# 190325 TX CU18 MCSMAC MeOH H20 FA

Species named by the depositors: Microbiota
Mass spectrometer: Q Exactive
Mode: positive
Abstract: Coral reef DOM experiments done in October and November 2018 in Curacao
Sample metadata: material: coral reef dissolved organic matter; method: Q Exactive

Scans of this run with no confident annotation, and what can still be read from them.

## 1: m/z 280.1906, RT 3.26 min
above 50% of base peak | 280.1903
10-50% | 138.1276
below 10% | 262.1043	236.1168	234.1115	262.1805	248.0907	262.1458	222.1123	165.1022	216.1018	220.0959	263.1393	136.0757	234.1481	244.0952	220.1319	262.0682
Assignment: Ion formula probably C16H26NO3+.

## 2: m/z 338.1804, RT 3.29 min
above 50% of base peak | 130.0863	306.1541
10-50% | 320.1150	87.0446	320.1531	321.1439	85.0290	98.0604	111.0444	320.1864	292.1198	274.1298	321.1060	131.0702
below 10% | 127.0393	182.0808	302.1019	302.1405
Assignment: Neutral losses: CH4O to 306.1541. Low-mass fragments fit 131.0702 C6H11O3+, 130.0863 C6H12NO2+, 127.0393 C6H7O3+, 111.0444 C6H7O2+, 98.0604 C5H8NO+, 87.0446 C4H7O2+, 85.0290 C4H5O2+. No confident formula. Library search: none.

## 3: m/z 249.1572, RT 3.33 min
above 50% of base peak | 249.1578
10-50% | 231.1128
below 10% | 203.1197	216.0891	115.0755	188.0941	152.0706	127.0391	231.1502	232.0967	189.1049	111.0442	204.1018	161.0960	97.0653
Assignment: Ion formula C12H22N2NaO2+; adduct and structure open. This ion alone may not settle the call.

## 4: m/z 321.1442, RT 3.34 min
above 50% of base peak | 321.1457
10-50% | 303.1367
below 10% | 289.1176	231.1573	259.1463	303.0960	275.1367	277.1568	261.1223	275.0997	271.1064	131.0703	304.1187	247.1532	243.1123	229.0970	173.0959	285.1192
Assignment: Ion formula C16H21N2O5+; adduct and structure open. This scan alone may not settle the call.

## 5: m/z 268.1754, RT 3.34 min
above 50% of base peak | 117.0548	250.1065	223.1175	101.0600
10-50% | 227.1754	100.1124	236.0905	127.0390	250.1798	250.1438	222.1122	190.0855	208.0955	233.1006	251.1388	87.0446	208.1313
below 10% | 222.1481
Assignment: Ion formula probably C11H26NO6+. Estimated probability 0.67.
Annotated peaks: 87.0446 C4H7O2+ (loss of C7H19NO4); 101.0600 C5H9O2+ (loss of C6H17NO4); 117.0548 C5H9O3+ (loss of C6H17NO3); 127.0390 C6H7O3+ (loss of C5H19NO3); 223.1175 C9H19O6+ (loss of C2H7N)

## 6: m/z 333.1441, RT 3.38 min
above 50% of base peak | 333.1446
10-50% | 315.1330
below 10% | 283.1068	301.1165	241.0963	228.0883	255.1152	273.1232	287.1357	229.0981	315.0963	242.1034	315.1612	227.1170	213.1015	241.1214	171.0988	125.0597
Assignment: Ion formula probably C17H21N2O5+. This ion alone may not settle the call.

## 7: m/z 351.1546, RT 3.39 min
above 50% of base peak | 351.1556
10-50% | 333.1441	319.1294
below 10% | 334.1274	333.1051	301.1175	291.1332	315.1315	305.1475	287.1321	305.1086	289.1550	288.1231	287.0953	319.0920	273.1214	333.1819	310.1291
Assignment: Ion formula probably C17H23N2O6+.

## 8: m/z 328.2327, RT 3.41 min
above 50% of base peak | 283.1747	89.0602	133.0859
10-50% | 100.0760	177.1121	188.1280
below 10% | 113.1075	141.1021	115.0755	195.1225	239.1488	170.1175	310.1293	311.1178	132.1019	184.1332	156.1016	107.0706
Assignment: Ion formula C14H34NO7+; adduct and structure open. Likely class: Organooxygen compounds. This scan alone may not settle the call. Estimated probability 0.95.
Annotated peaks: 89.0602 C4H9O2+; 115.0755 C6H11O2+; 133.0859 C6H13O3+ (loss of C8H21NO4); 177.1121 C8H17O4+ (loss of C6H17NO3); 195.1225 C8H19O5+ (loss of C6H15NO2); 239.1488 C10H23O6+ (loss of C4H11NO)

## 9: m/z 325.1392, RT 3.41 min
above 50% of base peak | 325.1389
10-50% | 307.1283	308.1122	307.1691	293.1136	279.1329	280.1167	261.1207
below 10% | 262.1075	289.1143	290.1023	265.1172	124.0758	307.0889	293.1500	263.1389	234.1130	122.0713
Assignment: Ion formula C15H21N2O6+; adduct and structure open. This scan alone may not settle the call.

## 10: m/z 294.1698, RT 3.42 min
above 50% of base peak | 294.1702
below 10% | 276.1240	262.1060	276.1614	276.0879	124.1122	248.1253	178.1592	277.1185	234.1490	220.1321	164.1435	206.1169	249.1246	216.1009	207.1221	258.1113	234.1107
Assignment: Ion formula probably C16H24NO4+.

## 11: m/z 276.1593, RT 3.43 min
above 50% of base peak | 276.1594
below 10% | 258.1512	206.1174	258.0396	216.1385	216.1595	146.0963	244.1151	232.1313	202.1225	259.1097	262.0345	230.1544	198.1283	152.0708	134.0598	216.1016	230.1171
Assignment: C16H22NO3+; most likely C16H21NO3 as [M+H]+. No structure assigned.

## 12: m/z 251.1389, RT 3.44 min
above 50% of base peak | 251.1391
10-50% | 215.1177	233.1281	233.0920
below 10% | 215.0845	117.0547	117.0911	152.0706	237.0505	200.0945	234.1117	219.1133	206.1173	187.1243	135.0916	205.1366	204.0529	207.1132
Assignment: C13H19N2O3+; most likely C13H18N2O3 as [M+H]+. No structure assigned. Estimated probability 0.72.
Annotated peaks: 117.0547 C5H9O3+ (loss of C8H10N2); 117.0911 C6H13O2+ (loss of C7H6N2O); 135.0916 C8H11N2+ (loss of C5H8O3); 152.0706 C8H10NO2+ (loss of C5H9NO); 187.1243 C12H15N2+ (loss of CH2O2 + H2O); 206.1173 C12H16NO2+ (loss of CH3NO); 215.1177 C13H15N2O+ (loss of 2 H2O); 219.1133 C12H15N2O2+ (loss of CH4O); 233.1281 C13H17N2O2+ (loss of H2O); 251.1391 C13H19N2O3+ (precursor)

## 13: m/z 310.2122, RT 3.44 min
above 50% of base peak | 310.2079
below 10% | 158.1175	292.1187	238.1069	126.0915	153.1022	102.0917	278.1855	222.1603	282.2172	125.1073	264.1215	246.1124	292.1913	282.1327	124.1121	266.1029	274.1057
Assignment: Neutral losses: CO to 282.2172, CH4O to 278.1855. Low-mass fragments fit 158.1175 C8H16NO2+, 153.1022 C8H13N2O+, 126.0915 C7H12NO+, 125.1073 C7H13N2+, 124.1121 C8H14N+, 102.0917 C5H12NO+. No confident formula. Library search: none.

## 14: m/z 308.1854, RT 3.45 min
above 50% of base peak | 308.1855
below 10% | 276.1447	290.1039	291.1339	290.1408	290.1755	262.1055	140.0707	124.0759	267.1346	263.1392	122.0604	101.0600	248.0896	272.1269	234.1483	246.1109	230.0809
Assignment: Ion formula probably C17H26NO4+.

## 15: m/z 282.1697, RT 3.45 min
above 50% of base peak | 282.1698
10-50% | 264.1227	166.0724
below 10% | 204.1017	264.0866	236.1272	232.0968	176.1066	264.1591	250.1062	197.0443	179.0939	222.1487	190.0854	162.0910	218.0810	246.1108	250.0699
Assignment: Neutral losses: H2O to 264.1591. No confident formula. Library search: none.

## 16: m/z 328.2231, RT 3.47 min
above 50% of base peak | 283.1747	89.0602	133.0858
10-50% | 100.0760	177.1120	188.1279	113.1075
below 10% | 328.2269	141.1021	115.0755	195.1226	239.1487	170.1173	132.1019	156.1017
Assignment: Ion formula probably C16H30N3O4+. This spectrum alone may not be enough to confirm it. Estimated probability 0.74.
Annotated peaks: 100.0760 C5H10NO+; 113.1075 C6H13N2+; 115.0755 C6H11O2+; 141.1021 C7H13N2O+ (loss of C9H17NO3); 188.1279 C9H18NO3+ (loss of C7H12N2O); 328.2269 C16H30N3O4+ (precursor)

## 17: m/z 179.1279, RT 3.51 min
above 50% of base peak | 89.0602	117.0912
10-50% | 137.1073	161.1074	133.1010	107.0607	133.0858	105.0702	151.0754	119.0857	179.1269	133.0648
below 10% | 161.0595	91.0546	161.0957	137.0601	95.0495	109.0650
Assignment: [M+H]+ of C8H18O4; a weak lead is 2-[2-(2-Ethoxyethoxy)ethoxy]ethanol, CCOCCOCCOCCO or something close to it. Estimated probability 0.55.
Annotated peaks: 89.0602 C4H9O2+ (loss of C4H10O2); 91.0546 C7H7+ (loss of CH12O4); 95.0495 C6H7O+ (loss of C2H12O3); 109.0650 C7H9O+ (loss of CH10O3); 117.0912 C6H13O2+ (loss of C2H6O2); 133.0858 C6H13O3+ (loss of C2H6O); 179.1269 C8H19O4+ (precursor)
Structure candidates for C8H18O4 [M+H]+, most likely first: 0.27 2-[2-(2-Ethoxyethoxy)ethoxy]ethanol, CCOCCOCCOCCO; 0.73 something else

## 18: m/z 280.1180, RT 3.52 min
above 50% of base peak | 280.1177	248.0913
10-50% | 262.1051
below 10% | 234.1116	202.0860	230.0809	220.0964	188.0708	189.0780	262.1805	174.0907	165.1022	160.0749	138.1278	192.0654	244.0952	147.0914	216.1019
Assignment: Ion formula C14H18NO5+; adduct and structure open.

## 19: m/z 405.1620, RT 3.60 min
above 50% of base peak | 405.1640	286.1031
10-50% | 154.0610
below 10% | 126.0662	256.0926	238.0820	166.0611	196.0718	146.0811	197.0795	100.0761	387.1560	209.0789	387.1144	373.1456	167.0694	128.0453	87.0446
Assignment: Low-mass fragments fit 166.0611 C7H8N3O2+, 154.0610 C6H8N3O2+, 146.0811 C6H12NO3+, 126.0662 C5H8N3O+, 100.0761 C5H10NO+. No confident formula. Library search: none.

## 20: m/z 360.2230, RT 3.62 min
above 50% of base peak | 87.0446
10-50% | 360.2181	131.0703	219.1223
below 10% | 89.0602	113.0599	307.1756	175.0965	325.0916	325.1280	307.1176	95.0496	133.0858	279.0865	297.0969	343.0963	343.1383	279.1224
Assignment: Low-mass fragments fit 131.0703 C6H11O3+, 113.0599 C6H9O2+, 89.0602 C4H9O2+, 87.0446 C4H7O2+. No confident formula. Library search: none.

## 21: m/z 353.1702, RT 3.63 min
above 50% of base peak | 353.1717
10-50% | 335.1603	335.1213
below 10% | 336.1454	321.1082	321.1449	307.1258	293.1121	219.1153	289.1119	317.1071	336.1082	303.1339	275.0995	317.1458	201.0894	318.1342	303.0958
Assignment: Neutral losses: NH3 to 336.1454, H2O to 335.1603, CH4O to 321.1449, H2O + NH3 to 318.1342. No confident formula. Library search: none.

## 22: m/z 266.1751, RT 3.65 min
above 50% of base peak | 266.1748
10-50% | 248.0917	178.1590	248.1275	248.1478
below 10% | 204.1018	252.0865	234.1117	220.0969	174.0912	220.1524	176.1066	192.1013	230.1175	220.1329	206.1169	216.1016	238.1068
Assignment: Ion formula probably C15H24NO3+.

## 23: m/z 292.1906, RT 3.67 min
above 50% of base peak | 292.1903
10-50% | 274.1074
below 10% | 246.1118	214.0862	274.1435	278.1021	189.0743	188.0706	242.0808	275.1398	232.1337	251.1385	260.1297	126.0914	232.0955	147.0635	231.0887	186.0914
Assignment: Ion formula probably C17H26NO3+. This spectrum alone may not be enough to confirm it.

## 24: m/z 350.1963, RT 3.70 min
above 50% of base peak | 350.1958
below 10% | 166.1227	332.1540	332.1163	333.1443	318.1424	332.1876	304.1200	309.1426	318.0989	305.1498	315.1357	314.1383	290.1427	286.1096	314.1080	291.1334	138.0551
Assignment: Ion formula probably C19H28NO5+.

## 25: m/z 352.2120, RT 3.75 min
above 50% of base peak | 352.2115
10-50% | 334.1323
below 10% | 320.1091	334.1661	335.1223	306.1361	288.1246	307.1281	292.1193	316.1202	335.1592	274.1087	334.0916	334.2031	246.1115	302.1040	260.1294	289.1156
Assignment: Ion formula probably C19H30NO5+. This ion alone may not settle the call.
